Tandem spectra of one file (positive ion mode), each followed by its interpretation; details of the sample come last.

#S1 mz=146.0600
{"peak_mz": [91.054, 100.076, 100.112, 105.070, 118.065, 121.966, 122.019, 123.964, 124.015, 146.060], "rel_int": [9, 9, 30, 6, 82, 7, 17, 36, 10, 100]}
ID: Composition C9H8NO+; not identified further. This scan alone may not settle the call. Observed at 373 s.

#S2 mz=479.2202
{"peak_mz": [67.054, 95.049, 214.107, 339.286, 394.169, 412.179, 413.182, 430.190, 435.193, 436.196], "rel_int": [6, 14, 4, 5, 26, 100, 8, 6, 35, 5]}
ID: By mass alone: 95.049 C6H7O+, 67.054 C5H7+. Tentative formulas, best first: C24H35N2O6S+ (65% of fragment height). Observed at 385 s.

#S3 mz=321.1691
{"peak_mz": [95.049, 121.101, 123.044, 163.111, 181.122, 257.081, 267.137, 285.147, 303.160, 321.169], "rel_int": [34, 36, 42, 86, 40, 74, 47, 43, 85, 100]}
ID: C18H25O5+; most likely C18H24O5 as [M+H]+. No structure assigned. Confidence 0.86. Observed at 403 s.
Fragment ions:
95.049 C6H7O+
121.101 C9H13+
123.044 C7H7O2+
163.111 C11H15O+
181.122 C11H17O2+
267.137 C18H19O2+ loss of 3 H2O
285.147 C18H21O3+ loss of 2 H2O
303.160 C18H23O4+ loss of H2O
321.169 precursor

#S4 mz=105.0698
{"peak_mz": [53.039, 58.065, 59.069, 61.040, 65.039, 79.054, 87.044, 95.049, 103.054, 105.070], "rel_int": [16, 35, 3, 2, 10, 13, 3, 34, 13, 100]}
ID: Composition C8H9+; not identified further. Observed at 452 s.

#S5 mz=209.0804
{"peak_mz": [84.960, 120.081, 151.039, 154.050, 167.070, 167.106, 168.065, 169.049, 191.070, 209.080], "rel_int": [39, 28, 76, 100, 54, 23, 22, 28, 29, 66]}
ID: Precursor loses H2O to 191.070, C2H2O to 167.070. By mass alone: 169.049 C8H9O4+, 154.050 C7H8NO3+. Observed at 464 s.

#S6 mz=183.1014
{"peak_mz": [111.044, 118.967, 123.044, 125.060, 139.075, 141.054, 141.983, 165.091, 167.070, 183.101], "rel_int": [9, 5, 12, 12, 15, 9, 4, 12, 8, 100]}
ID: C10H15O3+; most likely C10H14O3 as [M+H]+. No structure assigned. Confidence 0.81. Observed at 467 s.
Fragment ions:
111.044 C6H7O2+ loss of C4H8O
123.044 C7H7O2+ loss of C3H8O
125.060 C7H9O2+ loss of C3H6O
139.075 C8H11O2+ loss of C2H4O
141.054 C7H9O3+ loss of C3H6
165.091 C10H13O2+ loss of H2O
167.070 C9H11O3+ loss of CH4
183.101 precursor

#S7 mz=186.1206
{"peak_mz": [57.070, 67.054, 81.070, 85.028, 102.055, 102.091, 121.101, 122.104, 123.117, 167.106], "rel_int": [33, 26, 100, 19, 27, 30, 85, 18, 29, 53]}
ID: C10H17O3+; most likely C10H16O3 as [M+H]+. No structure assigned. The selected precursor is its M+1 isotope peak. Confidence 0.85. Observed at 476 s.

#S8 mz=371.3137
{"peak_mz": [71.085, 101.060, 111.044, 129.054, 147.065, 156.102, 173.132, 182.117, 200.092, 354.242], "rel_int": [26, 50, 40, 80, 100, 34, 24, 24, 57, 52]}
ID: Tentatively Di(2-ethylhexyl) adipate, CCCCC(CC)COC(=O)CCCCC(=O)OCC(CC)CCCC (C22H42O4, [M+H]+). This scan alone may not settle the call. Confidence 0.63. Observed at 478 s.
Fragment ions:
71.085 C5H11+
101.060 C5H9O2+
111.044 C6H7O2+
129.054 C6H9O3+
147.065 C6H11O4+
173.132 C13H17+
Possible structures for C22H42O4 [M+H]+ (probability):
63% Di(2-ethylhexyl) adipate, CCCCC(CC)COC(=O)CCCCC(=O)OCC(CC)CCCC
37% not listed

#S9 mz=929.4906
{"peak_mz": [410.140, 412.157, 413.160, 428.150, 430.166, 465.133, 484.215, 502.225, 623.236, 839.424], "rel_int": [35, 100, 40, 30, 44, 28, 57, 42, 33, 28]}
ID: Unknown. Observed at 491 s.

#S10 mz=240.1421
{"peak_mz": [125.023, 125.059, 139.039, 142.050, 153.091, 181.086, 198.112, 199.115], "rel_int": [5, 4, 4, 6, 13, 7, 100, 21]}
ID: Tentative composition C12H19N2O3+. The selected precursor is its M+1 isotope peak. Confidence 0.85. Observed at 526 s.

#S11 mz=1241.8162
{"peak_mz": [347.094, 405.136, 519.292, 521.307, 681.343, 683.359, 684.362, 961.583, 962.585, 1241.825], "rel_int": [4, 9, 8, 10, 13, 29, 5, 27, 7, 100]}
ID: No confident match or formula. Observed at 538 s.

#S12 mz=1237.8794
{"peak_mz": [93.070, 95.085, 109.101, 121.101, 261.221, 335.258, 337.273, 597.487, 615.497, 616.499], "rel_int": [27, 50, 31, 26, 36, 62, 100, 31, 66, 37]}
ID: By mass alone: 121.101 C9H13+, 109.101 C8H13+, 95.085 C7H11+, 93.070 C7H9+. Observed at 558 s.

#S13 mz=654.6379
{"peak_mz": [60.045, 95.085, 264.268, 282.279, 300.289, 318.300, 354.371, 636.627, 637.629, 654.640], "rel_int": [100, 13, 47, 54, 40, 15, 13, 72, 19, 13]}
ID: Tentatively the lipid Cer 41:0;O3 (C41H83NO4, [M+H]+). Confidence 0.57. Observed at 561 s.
Fragment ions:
60.045 C2H6NO+
95.085 C7H11+
264.268 C18H34N+
282.279 C18H36NO+
300.289 C18H38NO2+
318.300 C18H40NO3+
636.627 C41H82NO3+ loss of H2O
654.640 precursor

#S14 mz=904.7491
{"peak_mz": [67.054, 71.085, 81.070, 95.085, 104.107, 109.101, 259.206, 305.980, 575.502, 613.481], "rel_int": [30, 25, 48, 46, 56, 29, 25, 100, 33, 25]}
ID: By mass alone: 109.101 C8H13+, 104.107 C5H14NO+, 95.085 C7H11+, 81.070 C6H9+, 71.085 C5H11+, 67.054 C5H7+. Commonly read as 104.107 (choline), though other structures fit. Observed at 572 s.

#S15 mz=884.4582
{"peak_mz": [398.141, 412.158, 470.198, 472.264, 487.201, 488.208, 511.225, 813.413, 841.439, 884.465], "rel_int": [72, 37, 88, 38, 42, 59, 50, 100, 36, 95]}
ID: Not annotated. Observed at 578 s.

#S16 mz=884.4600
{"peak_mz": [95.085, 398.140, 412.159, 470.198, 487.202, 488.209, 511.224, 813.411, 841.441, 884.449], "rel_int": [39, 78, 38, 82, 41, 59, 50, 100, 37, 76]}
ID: By mass alone: 95.085 C7H11+. Observed at 616 s.

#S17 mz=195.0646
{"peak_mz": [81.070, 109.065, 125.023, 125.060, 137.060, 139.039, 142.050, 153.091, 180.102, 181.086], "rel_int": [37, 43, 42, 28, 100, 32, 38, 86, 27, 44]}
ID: C10H11O4+; most likely C10H10O4 as [M+H]+. No structure assigned. Confidence 0.80. Observed at 622 s.
Fragment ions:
81.070 C6H9+
109.065 C7H9O+ loss of C3H2O3
125.023 C6H5O3+ loss of C4H6O
125.060 C7H9O2+ loss of C3H2O2
137.060 C8H9O2+ loss of C2H2O2
139.039 C7H7O3+ loss of C3H4O

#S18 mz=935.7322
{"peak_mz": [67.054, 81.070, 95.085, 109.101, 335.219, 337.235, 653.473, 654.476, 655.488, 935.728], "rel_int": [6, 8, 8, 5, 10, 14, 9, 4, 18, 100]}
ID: Tentative composition C57H100NaO8+. Observed at 623 s.
Fragment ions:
67.054 C5H7+
81.070 C6H9+
95.085 C7H11+
109.101 C8H13+
335.219 C18H32NaO4+
337.235 C18H34NaO4+
653.473 C39H66NaO6+
655.488 C39H68NaO6+
935.728 precursor

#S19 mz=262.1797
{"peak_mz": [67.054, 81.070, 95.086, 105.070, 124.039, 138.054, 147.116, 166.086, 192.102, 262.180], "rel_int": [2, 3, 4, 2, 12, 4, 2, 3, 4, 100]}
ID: C16H24NO2+; most likely C16H23NO2 as [M+H]+. No structure assigned. Confidence 0.90. Observed at 637 s.
Fragment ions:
67.054 C5H7+
81.070 C6H9+
95.086 C7H11+
105.070 C8H9+
124.039 C6H6NO2+
138.054 C7H8NO2+
147.116 C11H15+
166.086 C9H12NO2+ loss of C7H12
192.102 C11H14NO2+ loss of C5H10
262.180 precursor
Possible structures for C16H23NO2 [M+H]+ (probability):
4% deoxy-PF1140, CC1CC(C)C2c3c(ccnc3O)OC(C)C2(C)C1
4% C=CC1(C)CC(C)CC(C)C1c1c(O)cc[nH]c1=O
3% CCC1CC(CC)C2C3CC(c4c(O)[nH]c(O)c43)C12
89% not listed

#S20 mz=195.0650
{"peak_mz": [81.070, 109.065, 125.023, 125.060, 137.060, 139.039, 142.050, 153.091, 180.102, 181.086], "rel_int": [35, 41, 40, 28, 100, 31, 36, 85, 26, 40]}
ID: C10H11O4+; most likely C10H10O4 as [M+H]+. No structure assigned. Confidence 0.80. Observed at 655 s.
Fragment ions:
81.070 C6H9+
109.065 C7H9O+ loss of C3H2O3
125.023 C6H5O3+ loss of C4H6O
125.060 C7H9O2+ loss of C3H2O2
137.060 C8H9O2+ loss of C2H2O2
139.039 C7H7O3+ loss of C3H4O

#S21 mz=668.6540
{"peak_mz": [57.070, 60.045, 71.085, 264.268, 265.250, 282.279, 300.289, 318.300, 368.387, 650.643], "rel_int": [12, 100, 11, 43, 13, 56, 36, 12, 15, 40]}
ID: Probably Cer 42:0;O3, C42H85NO4, as [M+H]+. Confidence 0.73. Observed at 671 s.
Fragment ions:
57.070 C4H9+
60.045 C2H6NO+
71.085 C5H11+
264.268 C18H34N+
282.279 C18H36NO+
300.289 C18H38NO2+
318.300 C18H40NO3+
650.643 C42H84NO3+ loss of H2O

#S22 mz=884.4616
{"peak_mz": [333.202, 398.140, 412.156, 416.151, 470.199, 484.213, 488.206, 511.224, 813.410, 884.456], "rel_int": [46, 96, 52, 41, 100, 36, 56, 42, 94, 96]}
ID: No annotation. Observed at 685 s.

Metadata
Instrument: Q Exactive
Run type: blank
Method: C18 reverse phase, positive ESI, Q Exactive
Study: Chemical and Genetic Fungal Diversity
